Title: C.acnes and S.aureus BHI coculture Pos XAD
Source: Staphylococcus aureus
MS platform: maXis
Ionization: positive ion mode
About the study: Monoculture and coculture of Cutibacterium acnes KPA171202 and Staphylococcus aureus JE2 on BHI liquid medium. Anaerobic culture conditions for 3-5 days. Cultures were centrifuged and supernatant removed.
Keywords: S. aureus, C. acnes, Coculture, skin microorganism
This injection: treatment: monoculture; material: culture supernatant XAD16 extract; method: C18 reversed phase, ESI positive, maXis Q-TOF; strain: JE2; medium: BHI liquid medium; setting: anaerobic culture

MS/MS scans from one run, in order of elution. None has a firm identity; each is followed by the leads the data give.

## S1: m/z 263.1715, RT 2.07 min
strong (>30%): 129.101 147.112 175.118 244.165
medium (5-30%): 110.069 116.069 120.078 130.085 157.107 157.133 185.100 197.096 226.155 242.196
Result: Low-mass fragments fit 157.133 C8H17N2O+, 157.107 C6H13N4O+, 130.085 C6H12NO2+, 116.069 C5H10NO2+. No confident formula. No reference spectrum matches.

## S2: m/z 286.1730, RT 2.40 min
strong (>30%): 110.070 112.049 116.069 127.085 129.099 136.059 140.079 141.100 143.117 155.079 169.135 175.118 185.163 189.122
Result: Low-mass fragments fit 116.069 C5H10NO2+, 112.049 C4H6N3O+. No confident formula. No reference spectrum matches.

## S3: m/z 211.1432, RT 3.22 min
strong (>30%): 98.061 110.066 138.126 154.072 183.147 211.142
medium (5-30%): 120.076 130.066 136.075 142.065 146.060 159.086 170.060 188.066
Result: [M+H]+ of C11H18N2O2; a weak lead is Cyclo(proline-leucine), CC(C)CC1NC(=O)C2CCCN2C1=O or something close to it.

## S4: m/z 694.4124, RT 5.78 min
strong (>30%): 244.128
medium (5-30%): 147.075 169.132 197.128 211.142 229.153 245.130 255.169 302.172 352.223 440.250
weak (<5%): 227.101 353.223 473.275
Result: Likely formula C33H55N7O9 ([M+H]+, ion C33H56N7O9+). Estimated probability 0.74.
Annotated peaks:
- 147.075 C5H11N2O3+
- 169.132 C9H17N2O+
- 197.128 C10H17N2O2+
- 211.142 C11H19N2O2+
- 229.153 C11H21N2O3+
- 255.169 C13H23N2O3+
- 440.250 C25H34N3O4+

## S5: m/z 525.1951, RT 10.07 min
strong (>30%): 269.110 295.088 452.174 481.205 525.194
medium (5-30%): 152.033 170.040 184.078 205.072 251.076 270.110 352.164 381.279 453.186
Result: Tentative composition C24H30N4NaO8+. This ion alone may not settle the call. Estimated probability 0.73.
Annotated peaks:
- 152.033 C7H6NO3+
- 205.072 C12H10N2Na+
- 452.174 C22H27N3NaO6+ (C2H3NO2 lost)
- 525.194 precursor
